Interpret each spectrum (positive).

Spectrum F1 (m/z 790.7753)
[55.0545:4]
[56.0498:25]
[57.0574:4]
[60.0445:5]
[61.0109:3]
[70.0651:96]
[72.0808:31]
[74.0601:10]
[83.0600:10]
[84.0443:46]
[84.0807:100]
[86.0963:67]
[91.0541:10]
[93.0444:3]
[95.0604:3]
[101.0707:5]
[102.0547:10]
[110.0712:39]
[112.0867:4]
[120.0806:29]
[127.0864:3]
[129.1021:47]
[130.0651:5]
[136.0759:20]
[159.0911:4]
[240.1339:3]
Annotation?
Small ions: 136.0759 C8H10NO+, 129.1021 C6H13N2O+, 120.0806 C8H10N+, 110.0712 C5H8N3+, 102.0547 C4H8NO2+, 91.0541 C7H7+, 86.0963 C5H12N+, 84.0807 C5H10N+, 84.0443 C4H6NO+, 83.0600 C4H7N2+, 74.0601 C3H8NO+, 72.0808 C4H10N+, 70.0651 C4H8N+, 56.0498 C3H6N+. Commonly read as 136.0759 (tyrosine immonium), 120.0806 (phenylalanine immonium), 110.0712 (histidine immonium), though other structures fit. Retention time: 368 s.

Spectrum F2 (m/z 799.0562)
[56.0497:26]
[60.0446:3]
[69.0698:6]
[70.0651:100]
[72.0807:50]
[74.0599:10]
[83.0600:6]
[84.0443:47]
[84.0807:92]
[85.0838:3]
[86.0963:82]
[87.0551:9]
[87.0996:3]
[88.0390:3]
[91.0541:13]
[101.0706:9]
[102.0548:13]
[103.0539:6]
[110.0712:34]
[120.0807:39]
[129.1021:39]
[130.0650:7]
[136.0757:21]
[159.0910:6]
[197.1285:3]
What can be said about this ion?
Small ions: 159.0910 C10H11N2+, 136.0757 C8H10NO+, 130.0650 C9H8N+, 129.1021 C6H13N2O+, 120.0807 C8H10N+, 110.0712 C5H8N3+, 103.0539 C8H7+, 102.0548 C4H8NO2+, 101.0706 C4H9N2O+, 91.0541 C7H7+, 87.0551 C3H7N2O+, 86.0963 C5H12N+, 84.0807 C5H10N+, 84.0443 C4H6NO+, 83.0600 C4H7N2+, 74.0599 C3H8NO+, 72.0807 C4H10N+, 70.0651 C4H8N+, 69.0698 C5H9+, 56.0497 C3H6N+. Commonly read as 136.0757 (tyrosine immonium), 120.0807 (phenylalanine immonium), 110.0712 (histidine immonium), though other structures fit. Retention time: 357 s.

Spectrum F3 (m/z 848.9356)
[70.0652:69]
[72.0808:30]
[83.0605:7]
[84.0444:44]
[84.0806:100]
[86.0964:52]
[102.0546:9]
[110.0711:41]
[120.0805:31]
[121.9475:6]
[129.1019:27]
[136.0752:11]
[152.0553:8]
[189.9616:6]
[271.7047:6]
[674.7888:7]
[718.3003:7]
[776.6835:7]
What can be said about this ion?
Small ions: 136.0752 C8H10NO+, 129.1019 C6H13N2O+, 120.0805 C8H10N+, 110.0711 C5H8N3+, 102.0546 C4H8NO2+, 86.0964 C5H12N+, 84.0806 C5H10N+, 84.0444 C4H6NO+, 83.0605 C4H7N2+, 72.0808 C4H10N+, 70.0652 C4H8N+. Commonly read as 120.0805 (phenylalanine immonium), 110.0711 (histidine immonium), 86.0964 (leucine or isoleucine immonium), though other structures fit. Retention time: 377 s.

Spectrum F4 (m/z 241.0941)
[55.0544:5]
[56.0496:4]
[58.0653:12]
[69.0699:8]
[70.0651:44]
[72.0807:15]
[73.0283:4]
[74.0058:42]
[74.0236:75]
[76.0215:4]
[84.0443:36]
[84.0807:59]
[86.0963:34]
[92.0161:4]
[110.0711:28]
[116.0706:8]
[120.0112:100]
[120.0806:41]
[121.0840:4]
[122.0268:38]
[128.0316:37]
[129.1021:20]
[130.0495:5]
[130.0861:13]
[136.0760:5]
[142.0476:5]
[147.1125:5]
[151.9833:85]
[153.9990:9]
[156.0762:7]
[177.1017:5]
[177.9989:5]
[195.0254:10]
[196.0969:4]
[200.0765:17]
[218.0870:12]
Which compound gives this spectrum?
Ion formula probably C9H18KN2O3+. Another ion of the same compound would help confirm this. Retention time: 38 s.

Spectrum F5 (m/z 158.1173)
[56.0497:37] [C3H6N+]
[69.0699:18] [C5H9+]
[70.0651:19] [C4H8N+]
[84.0443:4]
[84.0807:4]
[86.0963:67] [C5H12N+]
[87.0552:11]
[98.0599:3]
[100.0755:4] [C5H10NO+]
[102.0548:24] [C4H8NO2+]
[112.0756:13] [C6H10NO+]
[112.1119:100] [C7H14N+]
[130.1226:5] [C7H16NO+]
[158.1172:29] [C8H16NO2+ precursor]
Identity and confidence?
C8H16NO2+; most likely C8H15NO2 as [M+H]+. No structure assigned. Likely class: Carboxylic acids and derivatives. Estimated probability 0.88. Retention time: 230 s.
Structure candidates for C8H15NO2 [M+H]+, most likely first: 2-(ethenylamino)-4-methylpentanoic acid, C=CNC(CC(C)C)C(=O)O 13%; 2-methyl-4-(2-methylpropyl)-1,3-oxazolidin-5-one, CC(C)CC1NC(C)OC1=O 4%; something else 83%

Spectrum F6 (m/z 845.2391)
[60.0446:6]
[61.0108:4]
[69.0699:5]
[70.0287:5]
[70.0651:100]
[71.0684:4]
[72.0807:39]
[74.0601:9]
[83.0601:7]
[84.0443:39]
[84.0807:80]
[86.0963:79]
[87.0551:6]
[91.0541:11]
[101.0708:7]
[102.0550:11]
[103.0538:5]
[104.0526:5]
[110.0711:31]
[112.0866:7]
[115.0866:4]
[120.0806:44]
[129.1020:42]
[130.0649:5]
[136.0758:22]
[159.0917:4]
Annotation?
Small ions: 136.0758 C8H10NO+, 129.1020 C6H13N2O+, 120.0806 C8H10N+, 112.0866 C5H10N3+, 110.0711 C5H8N3+, 103.0538 C8H7+, 102.0550 C4H8NO2+, 101.0708 C4H9N2O+, 91.0541 C7H7+, 87.0551 C3H7N2O+, 86.0963 C5H12N+, 84.0807 C5H10N+, 84.0443 C4H6NO+, 83.0601 C4H7N2+, 74.0601 C3H8NO+, 72.0807 C4H10N+, 70.0651 C4H8N+, 60.0446 C2H6NO+. Commonly read as 136.0758 (tyrosine immonium), 120.0806 (phenylalanine immonium), 110.0711 (histidine immonium), though other structures fit. Retention time: 354 s.

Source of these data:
Sample origin: Mus musculus
Acquired on: Q Exactive
This injection: distance from anus: 50 cm; material: small intestine tissue; treatment: uninfected control; setting: duodenum; time: 12 days post infection; health: healthy; method: C8 reverse phase, positive mode, Q Exactive ddMS2
Project: Mice GIMap Small-Intestine Positive
